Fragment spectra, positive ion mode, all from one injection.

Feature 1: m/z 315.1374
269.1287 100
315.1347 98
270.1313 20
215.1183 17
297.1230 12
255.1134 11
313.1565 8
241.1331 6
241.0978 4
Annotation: Formula candidates: C17H19N2O4+, score 0.44. Retention 2.9 min. Collision energy 20.

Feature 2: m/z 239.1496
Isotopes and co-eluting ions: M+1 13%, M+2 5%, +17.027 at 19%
89.0599 100 C4H9O2+ (C6H14O4 lost)
133.0868 28 C6H13O3+ (C4H10O3 lost)
191.1186 26
237.1234 12
103.0758 11 C5H11O2+ (C5H12O4 lost)
106.0657 10
Annotation: [M+H]+ of C10H22O6; a weak lead is pentaethylene glycol, OCCOCCOCCOCCOCCO or something close to it. (p = 0.59). Retention 2.7 min. Collision energy 20.
Ranked candidates for C10H22O6 [M+H]+: pentaethylene glycol, OCCOCCOCCOCCOCCO (50%) | something else (50%)

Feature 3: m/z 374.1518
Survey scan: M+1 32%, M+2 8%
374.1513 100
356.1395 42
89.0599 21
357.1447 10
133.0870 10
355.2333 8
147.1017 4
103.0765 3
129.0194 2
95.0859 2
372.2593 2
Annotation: Precursor loses H2O to 356.1395. Small ions: 95.0859 C7H11+, 89.0599 C4H9O2+. Retention 2.3 min. Collision energy 20.

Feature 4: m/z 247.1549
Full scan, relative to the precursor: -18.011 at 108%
123.0807 100 C8H11O+ (C4H12O4 lost)
125.0971 64 C8H13O+ (C4H10O4 lost)
97.1014 63 C7H13+ (C5H10O5 lost)
229.1435 53 C12H21O4+ (H2O lost)
137.0614 51
81.0698 45 C6H9+ (C6H14O5 lost)
109.0652 43 C7H9O+ (C5H14O4 lost)
95.0857 41 C7H11+ (C5H12O5 lost)
155.0704 41
213.1140 41 C11H17O4+ (CH6O lost)
151.0751 38 C9H11O2+ (C3H12O3 lost)
171.1031 35 C9H15O3+ (C3H8O2 lost)
111.0441 32 C6H7O2+ (C6H16O3 lost)
83.0858 31 C6H11+ (C6H12O5 lost)
Annotation: Best ion formula, uncertain: C12H23O5+. (p = 0.85). Retention 2.3 min. Collision energy 20.

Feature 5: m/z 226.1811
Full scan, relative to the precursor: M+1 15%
89.0595 100
133.0877 58
95.0861 43 C7H11+ (C6H13NO2 lost)
103.0751 28 C5H11O2+ (C8H13N lost)
83.0851 22 C6H11+ (C7H13NO2 lost)
209.1383 17
69.0694 16 C5H9+ (C8H15NO2 lost)
114.0922 14 C6H12NO+ (C7H12O lost)
97.1018 13 C7H13+ (C6H11NO2 lost)
81.0703 13 C6H9+ (C7H15NO2 lost)
Annotation: Best ion formula, uncertain: C13H24NO2+. (p = 0.69). Retention 2.7 min. Collision energy 20.

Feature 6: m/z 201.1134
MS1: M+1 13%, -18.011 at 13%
123.0809 100 C8H11O+ (C2H6O3 lost)
95.0854 71 C7H11+ (C3H6O4 lost)
81.0699 32 C6H9+ (C4H8O4 lost)
169.0865 27 C9H13O3+ (CH4O lost)
187.0974 25 C9H15O4+ (CH2 lost)
141.0918 24 C8H13O2+ (C2H4O2 lost)
79.0541 18 C6H7+ (C4H10O4 lost)
151.0762 18 C9H11O2+ (CH6O2 lost)
105.0699 12 C8H9+ (C2H8O4 lost)
97.0643 8 C6H9O+ (C4H8O3 lost)
67.0542 7 C5H7+ (C5H10O4 lost)
137.0968 7 C9H13O+ (CH2O2 + H2O lost)
119.0860 6 C9H11+ (CH6O4 lost)
109.1022 5 C8H13+ (C2H4O4 lost)
Annotation: Ion C10H17O4+, likely [M+H]+ of C10H16O4; structure open. (p = 0.84). Retention 2.7 min. Collision energy 20.

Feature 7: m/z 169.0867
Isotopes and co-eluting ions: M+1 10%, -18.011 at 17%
95.0854 100 C7H11+ (C2H2O3 lost)
81.0702 39 C6H9+ (C3H4O3 lost)
125.1089 39
67.0545 38 C5H7+ (C4H6O3 lost)
69.0445 37
88.0391 31
79.0540 29 C6H7+ (C3H6O3 lost)
109.1019 26
123.0805 25 C8H11O+ (CH2O2 lost)
98.0967 23
144.1027 17
Annotation: Best ion formula, uncertain: C9H13O3+. (p = 0.70). Retention 2.6 min. Collision energy 20.

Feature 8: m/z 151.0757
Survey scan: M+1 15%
123.0811 100 C8H11O+ (CO lost)
105.0706 44 C8H9+ (CH2O2 lost)
95.0858 37 C7H11+ (C2O2 lost)
67.0544 22 C5H7+ (C4H4O2 lost)
Annotation: Ion C9H11O2+, likely [M+H]+ of C9H10O2; structure open. (p = 0.71). Retention 2.7 min. Collision energy 20.
Ranked candidates for C9H10O2 [M+H]+: 2-Ethyl-4-(2-furanyl)-2-propenal, CCC(C=O)=Cc1ccco1 (12%) | 2-methyl-3-(3-methylfuran-2-yl)prop-2-enal, CC(C=O)=Cc1occc1C (6%) | something else (82%)

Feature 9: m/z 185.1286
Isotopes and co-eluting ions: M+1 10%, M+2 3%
126.0919 100 C7H12NO+ (piece *CCCN1CCCC1=O)
98.0601 41 C5H8NO+ (C4H9NO lost)
143.1188 13 C7H15N2O+ (C2H2O lost)
125.1082 12 C7H13N2+ (C2H4O2 lost)
185.1289 10 C9H17N2O2+ (precursor)
127.0955 9
100.0757 7 C5H10NO+ (C4H7NO lost)
70.0646 6 C4H8N+ pyrrolinium (proline/pyrrolidine immonium)
123.0811 4
Annotation: Likely N-[3-(2-oxopyrrolidin-1-yl)propyl]acetamide, CC(=O)NCCCN1CCCC1=O (C9H16N2O2, [M+H]+). (p = 0.77). Retention 3.3 min. Collision energy 20.
Ranked candidates for C9H16N2O2 [M+H]+: N-[3-(2-oxopyrrolidin-1-yl)propyl]acetamide, CC(=O)NCCCN1CCCC1=O (77%) | something else (23%)

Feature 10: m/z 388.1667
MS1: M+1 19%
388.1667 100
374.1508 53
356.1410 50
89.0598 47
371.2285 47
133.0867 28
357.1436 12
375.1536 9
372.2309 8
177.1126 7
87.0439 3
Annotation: Precursor loses CH4O to 356.1410. Small ions: 89.0598 C4H9O2+, 87.0439 C4H7O2+. Retention 2.6 min. Collision energy 20.

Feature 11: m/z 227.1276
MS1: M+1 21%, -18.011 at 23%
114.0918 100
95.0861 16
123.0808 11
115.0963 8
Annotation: Best ion formula, uncertain: C12H19O4+. This scan alone may not settle the call. Some main peaks are unassigned, so the spectrum may be mixed. Retention 3.1 min. Collision energy 20.

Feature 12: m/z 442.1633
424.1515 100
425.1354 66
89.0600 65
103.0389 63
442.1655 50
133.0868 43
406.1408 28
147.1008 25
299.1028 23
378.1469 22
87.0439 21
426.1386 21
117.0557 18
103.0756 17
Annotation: Precursor loses NH3 to 425.1354, H2O to 424.1515. Small ions: 103.0389 C4H7O3+, 89.0600 C4H9O2+, 87.0439 C4H7O2+. Formula candidates: C20H29NO8P+, score 0.41; C19H28N3O7S+, score 0.36; C25H25NNaO5+, score 0.21. The spectrum may be mixed. Retention 2.5 min. Collision energy 20.

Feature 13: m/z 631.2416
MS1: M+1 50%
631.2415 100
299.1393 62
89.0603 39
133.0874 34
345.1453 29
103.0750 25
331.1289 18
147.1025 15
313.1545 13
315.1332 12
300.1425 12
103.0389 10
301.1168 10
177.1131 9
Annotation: Small ions: 103.0389 C4H7O3+, 89.0603 C4H9O2+. Retention 2.5 min. Collision energy 20.

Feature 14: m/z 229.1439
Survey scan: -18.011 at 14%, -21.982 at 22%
95.0857 100 C7H11+ (C5H10O4 lost)
109.1019 54 C8H13+ (C4H8O4 lost)
81.0698 48 C6H9+ (C6H12O4 lost)
83.0855 38 C6H11+ (C6H10O4 lost)
67.0539 34 C5H7+ (C7H14O4 lost)
97.1013 32 C7H13+ (C5H8O4 lost)
69.0699 29 C5H9+ (C7H12O4 lost)
175.1485 26
125.0968 20 C8H13O+ (C4H8O3 lost)
229.1429 16 C12H21O4+ (precursor)
133.1028 13 C10H13+ (C2H8O4 lost)
123.0816 13 C8H11O+ (C4H10O3 lost)
93.0698 13 C7H9+ (C5H12O4 lost)
137.0602 11
Annotation: Likely the lipid FA 12:2;O2 (C12H20O4, [M+H]+). (p = 0.73). Retention 2.3 min. Collision energy 20.

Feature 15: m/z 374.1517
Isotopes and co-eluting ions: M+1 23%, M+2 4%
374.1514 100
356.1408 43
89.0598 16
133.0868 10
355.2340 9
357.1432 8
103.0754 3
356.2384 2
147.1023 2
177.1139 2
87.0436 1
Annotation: Precursor loses H2O to 356.1408. Small ions: 89.0598 C4H9O2+. Formula candidates: C20H25NO4P+, score 0.64. Top candidate: [M+H]+ of C20H24NO4P. Retention 2.3 min. Collision energy 20.

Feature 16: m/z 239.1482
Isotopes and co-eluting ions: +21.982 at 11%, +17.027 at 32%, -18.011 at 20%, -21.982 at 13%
89.0591 100 C4H9O2+ (C6H14O4 lost)
133.0859 49 C6H13O3+ (C4H10O3 lost)
237.1233 43
191.1170 41
106.0652 36
Annotation: Tentatively pentaethylene glycol, OCCOCCOCCOCCOCCO (C10H22O6, [M+H]+). (p = 0.66). Retention 2.7 min. Collision energy 20.
Ranked candidates for C10H22O6 [M+H]+: pentaethylene glycol, OCCOCCOCCOCCOCCO (66%) | something else (34%)

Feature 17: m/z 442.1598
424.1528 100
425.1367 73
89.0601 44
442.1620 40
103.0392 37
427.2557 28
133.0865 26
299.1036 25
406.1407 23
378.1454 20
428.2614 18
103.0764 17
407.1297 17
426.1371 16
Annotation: Precursor loses NH3 to 425.1367, 2 H2O to 406.1407, CH2O2 + H2O to 378.1454. Small ions: 103.0392 C4H7O3+, 89.0601 C4H9O2+. Formula candidates: C20H23F3N3O5+, score 0.46. Retention 2.6 min. Collision energy 20.

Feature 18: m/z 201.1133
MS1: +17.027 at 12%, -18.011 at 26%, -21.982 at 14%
95.0856 100 C7H11+ (C3H6O4 lost)
123.0811 87 C8H11O+ (C2H6O3 lost)
81.0697 68 C6H9+ (C4H8O4 lost)
67.0542 31 C5H7+ (C5H10O4 lost)
79.0539 26 C6H7+ (C4H10O4 lost)
Annotation: Best ion formula, uncertain: C10H17O4+. May be an in-source fragment. (p = 0.63). Retention 2.5 min. Collision energy 20.

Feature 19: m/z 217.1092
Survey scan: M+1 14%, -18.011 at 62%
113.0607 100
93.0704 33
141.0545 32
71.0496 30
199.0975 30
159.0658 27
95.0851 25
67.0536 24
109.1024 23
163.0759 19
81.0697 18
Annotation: Precursor loses H2O to 199.0975, C6H10O4 to 71.0496. Small ions: 109.1024 C8H13+, 93.0704 C7H9+. Retention 2.3 min. Collision energy 20.

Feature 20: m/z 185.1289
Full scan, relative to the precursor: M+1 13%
126.0920 100 C7H12NO+ (piece *CCCN1CCCC1=O)
98.0604 39 C5H8NO+ (C4H9NO lost)
123.0814 14 C8H11O+ (CH6N2O lost)
125.1085 14 C7H13N2+ (C2H4O2 lost)
143.1192 13 C7H15N2O+ (C2H2O lost)
100.0759 11 C5H10NO+ (C4H7NO lost)
185.1300 9 C9H17N2O2+ (precursor)
95.0856 8 C7H11+ (C2H6N2O2 lost)
127.0960 7
81.0699 6 C6H9+ (C3H8N2O2 lost)
70.0647 6 C4H8N+ pyrrolinium (proline/pyrrolidine immonium)
151.0757 4
Annotation: Likely N-[3-(2-oxopyrrolidin-1-yl)propyl]acetamide, CC(=O)NCCCN1CCCC1=O (C9H16N2O2, [M+H]+). Class: Pyrrolidines. (p = 0.76). Retention 3.3 min. Collision energy 20.
Ranked candidates for C9H16N2O2 [M+H]+: N-[3-(2-oxopyrrolidin-1-yl)propyl]acetamide, CC(=O)NCCCN1CCCC1=O (76%) | something else (24%)

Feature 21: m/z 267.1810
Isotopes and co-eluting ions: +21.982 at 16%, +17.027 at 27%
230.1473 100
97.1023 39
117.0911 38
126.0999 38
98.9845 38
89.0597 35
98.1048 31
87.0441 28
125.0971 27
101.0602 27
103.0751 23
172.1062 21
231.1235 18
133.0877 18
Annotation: Ion formula C12H27O6+; adduct and structure open. This ion alone may not settle the call. Retention 2.4 min. Collision energy 20.

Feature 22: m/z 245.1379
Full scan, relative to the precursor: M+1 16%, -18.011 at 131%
123.0812 100 C8H11O+ (C4H10O4 lost)
95.0853 40 C7H11+ (C5H10O5 lost)
151.0762 36 C9H11O2+ (C3H10O3 lost)
113.0599 27 C6H9O2+ (C6H12O3 lost)
105.0707 24 C8H9+ (C4H12O5 lost)
177.0908 23 C11H13O2+ (CH8O3 lost)
81.0694 23 C6H9+ (C6H12O5 lost)
79.0545 20 C6H7+ (C6H14O5 lost)
169.0848 17
195.1010 17 C11H15O3+ (CH6O2 lost)
Annotation: Ion C12H21O5+, likely [M+H]+ of C12H20O5; structure open. (p = 0.70). Retention 3.1 min. Collision energy 20.

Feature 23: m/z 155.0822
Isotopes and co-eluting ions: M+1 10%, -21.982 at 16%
109.0762 100 C6H9N2+ (CH2O2 lost)
128.0716 59 C6H10NO2+ (HCN lost)
100.0762 29 C5H10NO+ (C2HNO lost)
70.0649 26 C4H8N+ pyrrolinium (proline/pyrrolidine immonium)
82.0653 26 C5H8N+ (C2H3NO2 lost)
84.0813 25 C5H10N+ (C2HNO2 lost)
111.0927 15 C6H11N2+ (CO2 lost)
Annotation: Likely 1-(cyanomethyl)pyrrolidine-2-carboxylic acid, N#CCN1CCCC1C(=O)O (C7H10N2O2, [M+H]+). Class: Carboxylic acids and derivatives. (p = 0.71). Retention 3.0 min. Collision energy 20.
Ranked candidates for C7H10N2O2 [M+H]+: 1-(cyanomethyl)pyrrolidine-2-carboxylic acid, N#CCN1CCCC1C(=O)O (71%) | something else (29%)

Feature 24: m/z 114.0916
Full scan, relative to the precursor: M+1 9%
114.0918 100 C6H12NO+ (precursor)
79.0543 9 C6H7+ (H2O + NH3 lost)
69.0697 8 C5H9+ (CH3NO lost)
96.0802 7 C6H10N+ (H2O lost)
70.0663 5 C4H8N+ (C2H4O lost)
Annotation: Ion C6H12NO+, likely [M+H]+ of C6H11NO; structure open. (p = 0.79). Retention 3.0 min. Collision energy 20.
Ranked candidates for C6H13NO2 [M+H-H2O]+: Aminocaproic acid, NCCCCCC(=O)O (8%) | Leucine, CC(C)CC(N)C(=O)O (3%) | something else (89%)

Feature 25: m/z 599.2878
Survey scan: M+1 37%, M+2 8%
313.1544 100
597.2720 39
599.2844 23 C34H39N4O6+ (precursor)
314.1577 20
299.1390 8 C17H19N2O3+
300.1455 5 C14H22NO6+
Annotation: Best ion formula, uncertain: C34H39N4O6+. This spectrum alone may not be enough to confirm it. (p = 0.82). Retention 2.3 min. Collision energy 20.

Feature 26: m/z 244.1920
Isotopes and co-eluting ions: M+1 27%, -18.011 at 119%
226.1807 100 C13H24NO2+ (H2O lost)
83.0852 46 C6H11+ (C7H15NO3 lost)
69.0694 31 C5H9+ (C8H17NO3 lost)
95.0858 31 C7H11+ (C6H15NO3 lost)
97.1009 30 C7H13+ (C6H13NO3 lost)
208.1710 29 C13H22NO+ (2 H2O lost)
81.0695 27 C6H9+ (C7H17NO3 lost)
163.1489 27 C12H19+ (CH7NO3 lost)
107.0864 22 C8H11+ (C5H15NO3 lost)
93.0701 20 C7H9+ (C6H17NO3 lost)
180.1749 20 C12H22N+ (CH2O2 + H2O lost)
121.1011 20 C9H13+ (C4H13NO3 lost)
227.1838 20
97.0646 18 C6H9O+ (C7H17NO2 lost)
Annotation: Ion formula C13H26NO3+; adduct and structure open. This scan alone may not settle the call. (p = 0.95). Retention 2.7 min. Collision energy 20.

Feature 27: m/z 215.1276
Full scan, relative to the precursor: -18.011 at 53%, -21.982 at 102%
95.0856 100 C7H11+ (C4H8O4 lost)
81.0698 43 C6H9+ (C5H10O4 lost)
67.0542 35 C5H7+ (C6H12O4 lost)
109.1018 30 C8H13+ (C3H6O4 lost)
91.0547 29 C7H7+ (C4H12O4 lost)
137.0978 24 C9H13O+ (C2H6O3 lost)
133.1009 22 C10H13+ (CH6O4 lost)
107.0856 20 C8H11+ (C3H8O4 lost)
83.0866 19 C6H11+ (C5H8O4 lost)
135.0813 18 C9H11O+ (C2H8O3 lost)
183.1019 17 C10H15O3+ (CH4O lost)
69.0692 17 C5H9+ (C6H10O4 lost)
Annotation: Ion C11H19O4+, likely [M+H]+ of C11H18O4; structure open. This scan alone may not settle the call. (p = 0.89). Retention 2.4 min. Collision energy 20.

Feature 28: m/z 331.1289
186.0918 100 C12H12NO+ (C5H7NO4 lost)
313.1181 57 C17H17N2O4+ (H2O lost)
331.1279 24 C17H19N2O5+ (precursor)
213.1027 22 C13H13N2O+ (C4H6O4 lost)
101.0231 18 C4H5O3+
314.1240 16
188.0711 16 C11H10NO2+ (C6H9NO3 lost)
267.1125 16 C16H15N2O2+ (CH2O2 + H2O lost)
283.1057 13
295.1093 13 C17H15N2O3+ (2 H2O lost)
315.1342 13
255.1118 13 C15H15N2O2+ (C2H4O3 lost)
241.0975 11 C14H13N2O2+ (C3H6O3 lost)
187.0930 10
Annotation: Best ion formula, uncertain: C17H19N2O5+. (p = 0.69). Retention 2.8 min. Collision energy 20.

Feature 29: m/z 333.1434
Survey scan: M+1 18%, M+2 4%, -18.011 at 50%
333.1439 100 C17H21N2O5+ (precursor)
186.0925 28 C12H12NO+ (C5H9NO4 lost)
315.1336 24 C17H19N2O4+ (H2O lost)
314.1287 16
174.0921 13 C11H12NO+ (C6H9NO4 lost)
313.1196 12
136.0764 12 C8H10NO+ (C9H11NO4 lost)
299.1377 12
191.0814 11 C10H11N2O2+ (C7H10O3 lost)
216.1016 11 C13H14NO2+ (C4H7NO3 lost)
148.0770 10 C9H10NO+ (C8H11NO4 lost)
255.1125 9 C15H15N2O2+ (C2H6O3 lost)
283.1090 9 C16H15N2O3+ (CH6O2 lost)
190.0869 9 C11H12NO2+ (C6H9NO3 lost)
Annotation: Best ion formula, uncertain: C17H21N2O5+. This scan alone may not settle the call. (p = 0.87). Retention 3.4 min. Collision energy 20.

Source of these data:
Source: Homo sapiens
Instrument: Bruker Impact II QqTOF
Study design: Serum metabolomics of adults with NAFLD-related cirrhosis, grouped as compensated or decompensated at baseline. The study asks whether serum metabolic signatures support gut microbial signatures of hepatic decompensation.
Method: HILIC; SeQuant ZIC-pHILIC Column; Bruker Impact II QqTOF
Material: serum
Clinical group: decompensated NAFLD-related cirrhosis
Sample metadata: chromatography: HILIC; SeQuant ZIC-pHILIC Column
Study: Cirrhosis-related metabolomics study
Accession: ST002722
